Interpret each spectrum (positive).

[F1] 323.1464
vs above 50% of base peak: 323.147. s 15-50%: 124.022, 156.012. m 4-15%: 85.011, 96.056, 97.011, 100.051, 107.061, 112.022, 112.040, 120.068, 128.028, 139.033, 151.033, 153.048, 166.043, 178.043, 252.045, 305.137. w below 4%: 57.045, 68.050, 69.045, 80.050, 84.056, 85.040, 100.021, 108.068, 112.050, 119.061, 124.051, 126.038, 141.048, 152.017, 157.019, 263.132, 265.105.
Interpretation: Ion formula probably C15H24NaO6+. A better scan would help confirm this. Eluted at 2.5 min.

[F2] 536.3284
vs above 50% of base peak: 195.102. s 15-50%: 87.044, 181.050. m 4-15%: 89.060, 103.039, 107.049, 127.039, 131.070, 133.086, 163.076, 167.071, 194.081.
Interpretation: Likely formula C22H46O13 ([M+NH4]+, ion C22H50NO13+). A better scan would help confirm this. Confidence 0.77. Eluted at 2.6 min.
Peak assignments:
  87.044 C4H7O2+
  89.060 C4H9O2+
  103.039 C4H7O3+
  107.049 C7H7O+
  127.039 C6H7O3+
  131.070 C6H11O3+
  133.086 C6H13O3+
  163.076 C10H11O2+
  167.071 C9H11O3+
  181.050 C9H9O4+
  194.081 C10H12NO3+
  195.102 C11H15O3+

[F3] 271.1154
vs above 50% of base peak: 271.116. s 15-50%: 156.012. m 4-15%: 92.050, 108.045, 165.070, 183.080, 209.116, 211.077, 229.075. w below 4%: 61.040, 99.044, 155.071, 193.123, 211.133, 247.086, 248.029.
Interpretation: By mass alone: 108.045 C6H6NO+, 92.050 C6H6N+. Eluted at 2.5 min.

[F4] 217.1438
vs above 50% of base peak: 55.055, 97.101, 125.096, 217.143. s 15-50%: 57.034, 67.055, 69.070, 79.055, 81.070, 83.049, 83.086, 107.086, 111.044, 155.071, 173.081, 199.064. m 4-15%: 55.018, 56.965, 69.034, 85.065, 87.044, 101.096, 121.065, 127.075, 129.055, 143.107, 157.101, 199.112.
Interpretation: A weak lead: MG 8:0;O, C11H22O5, [M+H-H2O]+. Confidence 0.78. Eluted at 2.5 min.
Peak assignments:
  55.018 C3H3O+
  55.055 C4H7+
  57.034 C3H5O+
  67.055 C5H7+
  69.034 C4H5O+
  69.070 C5H9+
  79.055 C6H7+
  81.070 C6H9+
  83.049 C5H7O+
  83.086 C6H11+
  85.065 C5H9O+
  87.044 C4H7O2+
  97.101 C7H13+
  101.096 C6H13O+
  107.086 C8H11+
  111.044 C6H7O2+
  121.065 C8H9O+ loss of C3H12O3
  125.096 C8H13O+ loss of C3H8O3
  127.075 C7H11O2+ loss of C4H10O2
  129.055 C6H9O3+ loss of C5H12O
  143.107 C8H15O2+ loss of C3H6O2
  155.071 C8H11O3+ loss of C3H10O
  173.081 C8H13O4+ loss of C3H8
  217.143 C11H21O4+ (precursor)

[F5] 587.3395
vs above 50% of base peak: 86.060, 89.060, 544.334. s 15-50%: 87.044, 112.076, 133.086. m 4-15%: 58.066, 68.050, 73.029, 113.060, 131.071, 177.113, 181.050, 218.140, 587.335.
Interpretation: Losses from the precursor: HNCO to 544.334. By mass alone: 133.086 C6H13O3+, 113.060 C6H9O2+, 112.076 C6H10NO+, 89.060 C4H9O2+, 87.044 C4H7O2+, 86.060 C4H8NO+, 73.029 C3H5O2+, 68.050 C4H6N+. Eluted at 2.6 min.

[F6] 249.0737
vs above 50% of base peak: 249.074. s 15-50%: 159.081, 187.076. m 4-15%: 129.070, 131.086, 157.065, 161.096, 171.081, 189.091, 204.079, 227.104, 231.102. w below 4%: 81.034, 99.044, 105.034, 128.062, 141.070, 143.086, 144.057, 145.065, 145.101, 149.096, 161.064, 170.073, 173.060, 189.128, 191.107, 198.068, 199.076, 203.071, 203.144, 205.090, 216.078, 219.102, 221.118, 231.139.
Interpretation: Ion formula probably C11H14NaO5+. Another ion of the same compound would help confirm this. Eluted at 2.5 min.

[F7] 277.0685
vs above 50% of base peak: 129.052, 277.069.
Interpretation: [M+Na]+ of C12H14O6; best candidate, uncertain: 2-[2-(2-hydroxyethoxy)ethoxycarbonyl]benzoic acid, O=C(O)c1ccccc1C(=O)OCCOCCO. Likely class: Benzene and substituted derivatives. Confidence 0.56. Eluted at 2.5 min.
Peak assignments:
  129.052 C4H10NaO3+
  277.069 C12H14NaO6+ (precursor)
Candidates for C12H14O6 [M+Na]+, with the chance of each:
  2-[2-(2-hydroxyethoxy)ethoxycarbonyl]benzoic acid, O=C(O)c1ccccc1C(=O)OCCOCCO: 0.56
  something else: 0.44

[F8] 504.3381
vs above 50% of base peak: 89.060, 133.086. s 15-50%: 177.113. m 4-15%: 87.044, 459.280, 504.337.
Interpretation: [M+NH4]+ of C22H46O11; best candidate, uncertain: CCOCCOCCOCCOCCOCCOCCOCCOCCOCCOCCO. Confidence 0.64. Eluted at 2.6 min.
Peak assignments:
  87.044 C4H7O2+
  89.060 C4H9O2+
  133.086 C6H13O3+
  177.113 C8H17O4+
  459.280 C20H43O11+ loss of C2H7N
  504.337 C22H50NO11+ (precursor)
Candidates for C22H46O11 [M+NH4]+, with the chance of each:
  CCOCCOCCOCCOCCOCCOCCOCCOCCOCCOCCO: 0.64
  OCCOCCOCCOCCOCCCCOCCOCCOCCOCCOCCO: 0.03
  something else: 0.33

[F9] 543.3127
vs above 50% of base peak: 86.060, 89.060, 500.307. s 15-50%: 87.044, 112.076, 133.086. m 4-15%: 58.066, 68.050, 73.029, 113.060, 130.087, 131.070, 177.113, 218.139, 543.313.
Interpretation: Losses from the precursor: HNCO to 500.307. By mass alone: 133.086 C6H13O3+, 130.087 C6H12NO2+, 113.060 C6H9O2+, 112.076 C6H10NO+, 89.060 C4H9O2+, 87.044 C4H7O2+, 86.060 C4H8NO+, 73.029 C3H5O2+, 68.050 C4H6N+. Tentative formulas, best first: C23H47N2O12+ (score 0.37, explains 100%). Eluted at 2.5 min.

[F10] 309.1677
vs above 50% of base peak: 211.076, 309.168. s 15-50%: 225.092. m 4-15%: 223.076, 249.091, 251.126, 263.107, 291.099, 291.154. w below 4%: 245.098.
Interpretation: Ion formula probably C15H26NaO5+. A better scan would help confirm this. Eluted at 2.6 min.

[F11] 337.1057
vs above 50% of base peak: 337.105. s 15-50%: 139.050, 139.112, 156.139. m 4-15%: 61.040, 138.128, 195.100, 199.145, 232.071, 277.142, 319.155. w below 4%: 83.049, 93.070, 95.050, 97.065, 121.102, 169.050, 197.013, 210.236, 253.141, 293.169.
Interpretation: By mass alone: 156.139 C9H18NO+, 139.112 C9H15O+, 139.050 C6H7N2O2+, 138.128 C9H16N+, 121.102 C9H13+, 97.065 C6H9O+, 95.050 C6H7O+, 93.070 C7H9+, 83.049 C5H7O+. Eluted at 2.7 min.

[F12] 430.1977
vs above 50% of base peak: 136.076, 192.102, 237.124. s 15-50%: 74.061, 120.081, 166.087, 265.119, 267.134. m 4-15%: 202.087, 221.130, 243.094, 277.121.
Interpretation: [M+H]+ of C22H27N3O6; probably Tyr-Thr-Phe, CC(O)C(NC(=O)C(N)Cc1ccc(O)cc1)C(=O)NC(Cc1ccccc1)C(=O)O or a near isomer. Confidence 0.76. Eluted at 2.6 min.
Peak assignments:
  74.061 C3H8NO+
  120.081 C8H10N+
  136.076 C8H10NO+
  166.087 C9H12NO2+
  192.102 C11H14NO2+
  202.087 C12H12NO2+
  237.124 C12H17N2O3+
  265.119 C13H17N2O4+
  267.134 C13H19N2O4+
Candidates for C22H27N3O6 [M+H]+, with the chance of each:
  Tyr-Thr-Phe, CC(O)C(NC(=O)C(N)Cc1ccc(O)cc1)C(=O)NC(Cc1ccccc1)C(=O)O: 0.76
  something else: 0.24

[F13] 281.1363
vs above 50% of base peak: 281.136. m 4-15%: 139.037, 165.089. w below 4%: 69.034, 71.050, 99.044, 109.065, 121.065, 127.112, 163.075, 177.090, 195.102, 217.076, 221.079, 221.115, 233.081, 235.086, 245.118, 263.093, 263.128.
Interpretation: Likely formula C13H22O5 ([M+Na]+, ion C13H22NaO5+). Confidence 0.72. Eluted at 2.6 min.
Peak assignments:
  69.034 C4H5O+
  71.050 C4H7O+
  99.044 C5H7O2+
  109.065 C7H9O+
  121.065 C8H9O+
  127.112 C8H15O+
  139.037 C5H8NaO3+
  163.075 C10H11O2+
  165.089 C8H14NaO2+
  177.090 C9H14NaO2+
  195.102 C11H15O3+ loss of C2H7NaO2
  221.079 C10H14NaO4+ loss of C3H8O
  221.115 C11H18NaO3+ loss of C2H4O2
  281.136 C13H22NaO5+ (precursor)

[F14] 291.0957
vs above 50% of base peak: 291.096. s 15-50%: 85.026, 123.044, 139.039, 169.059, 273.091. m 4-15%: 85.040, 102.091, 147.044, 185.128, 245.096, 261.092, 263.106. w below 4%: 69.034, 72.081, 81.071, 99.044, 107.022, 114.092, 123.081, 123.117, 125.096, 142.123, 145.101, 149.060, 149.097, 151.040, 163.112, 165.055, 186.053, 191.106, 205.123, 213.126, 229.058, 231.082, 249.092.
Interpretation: Likely formula C12H16N2O5 ([M+Na]+, ion C12H16N2NaO5+). Confidence 0.83. Eluted at 2.6 min.
Peak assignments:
  69.034 C4H5O+
  72.081 C4H10N+
  81.071 C6H9+
  85.026 C2H6NaO2+
  85.040 C3H5N2O+
  99.044 C5H7O2+
  102.091 C5H12NO+
  107.022 C3H4N2NaO+
  114.092 C6H12NO+
  123.044 C7H7O2+
  123.081 C8H11O+
  123.117 C9H15+
  125.096 C8H13O+
  139.039 C7H7O3+
  145.101 C11H13+
  147.044 C9H7O2+
  149.060 C9H9O2+
  149.097 C10H13O+
  151.040 C8H7O3+
  163.112 C11H15O+
  165.055 C9H9O3+
  169.059 C5H10N2NaO3+
  186.053 C9H9NNaO2+
  229.058 C10H10N2NaO3+ loss of C2H6O2
  291.096 C12H16N2NaO5+ (precursor)

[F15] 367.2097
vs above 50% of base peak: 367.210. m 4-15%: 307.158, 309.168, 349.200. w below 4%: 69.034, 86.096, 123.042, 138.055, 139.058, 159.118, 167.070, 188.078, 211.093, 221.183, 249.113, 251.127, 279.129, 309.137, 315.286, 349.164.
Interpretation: Losses from the precursor: H2O to 349.200. By mass alone: 138.055 C7H8NO2+, 86.096 C5H12N+, 69.034 C4H5O+. Eluted at 2.5 min.

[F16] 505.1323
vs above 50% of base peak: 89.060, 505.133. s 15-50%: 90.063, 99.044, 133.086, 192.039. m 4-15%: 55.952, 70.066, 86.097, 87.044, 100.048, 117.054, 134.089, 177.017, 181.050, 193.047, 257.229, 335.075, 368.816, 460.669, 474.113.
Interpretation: Tentatively COc1cc(C(=O)OCC2OC(Oc3cc(OC)c(O)c(OC)c3)C(O)C(O)C2O)ccc1O or a related isomer (C22H26O12, [M+Na]+). Confidence 0.51. Eluted at 2.7 min.
Peak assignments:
  87.044 C4H7O2+
  89.060 C4H9O2+
  99.044 C5H7O2+
  117.054 C5H9O3+
  133.086 C6H13O3+
  177.017 C7H6NaO4+
  181.050 C9H9O4+
  192.039 C8H9NaO4+•
  193.047 C8H10NaO4+
  335.075 C14H16NaO8+
  505.133 C22H26NaO12+ (precursor)

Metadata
Species: Homo sapiens
Acquired on: Q Exactive
Preparation in this study: Dry swabs extracted with ethanol-water or methanol-water, with sulfa drug internal standards; reverse-phase C18 LC-MS on Q Exactive, positive electrospray.
Treatment: bacteriophage therapy with antibiotics
Time: day 8
Material: skin swab
Extract: ethanol-water (1:1)
Method: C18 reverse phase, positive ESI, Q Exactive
Clinical group: Staphylococcus aureus device infection
Title: Bacteriophage
Keywords: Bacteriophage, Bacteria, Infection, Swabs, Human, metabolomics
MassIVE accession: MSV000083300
